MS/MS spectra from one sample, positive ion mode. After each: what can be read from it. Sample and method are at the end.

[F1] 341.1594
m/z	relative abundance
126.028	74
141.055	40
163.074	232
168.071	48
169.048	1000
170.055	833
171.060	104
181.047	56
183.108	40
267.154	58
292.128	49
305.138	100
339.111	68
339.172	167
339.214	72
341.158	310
Likely formula C17H24O7 ([M+H]+, ion C17H25O7+). Confidence 0.83. It comes off at 170 s.
Peak assignments: 141.055: C7H9O3+; 163.074: C10H11O2+; 169.048: C8H9O4+; 181.047: C9H9O4+; 305.138: C17H21O5+; 341.158: C17H25O7+ precursor

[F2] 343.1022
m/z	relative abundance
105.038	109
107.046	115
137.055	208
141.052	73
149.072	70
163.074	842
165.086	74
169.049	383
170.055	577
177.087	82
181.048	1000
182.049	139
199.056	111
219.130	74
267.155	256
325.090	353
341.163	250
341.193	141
Tentative composition C15H19O9+. This scan alone may not settle the call. Confidence 0.77. It comes off at 171 s.
Peak assignments: 163.074: C10H11O2+; 169.049: C8H9O4+; 181.048: C9H9O4+; 325.090: C15H17O8+

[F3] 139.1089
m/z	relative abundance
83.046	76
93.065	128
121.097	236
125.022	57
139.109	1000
Likely formula C7H16O ([M+Na]+, ion C7H16NaO+). This scan alone may not settle the call. Confidence 0.76. It comes off at 171 s.
Peak assignments: 83.046: C3H8NaO+; 139.109: C7H16NaO+ precursor
Candidates for C7H16O [M+Na]+, with the chance of each: 2-Heptanol, CCCCCC(C)O (0.26); 1-Heptanol, CCCCCCCO (0.05); 3-Heptanol, CCCCC(O)CC (0.03); none of these (0.66)

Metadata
Source: Homo sapiens
Acquired on: maXis
Clinical group: healthy
Material: skin
Study: DrugMetabolism
MassIVE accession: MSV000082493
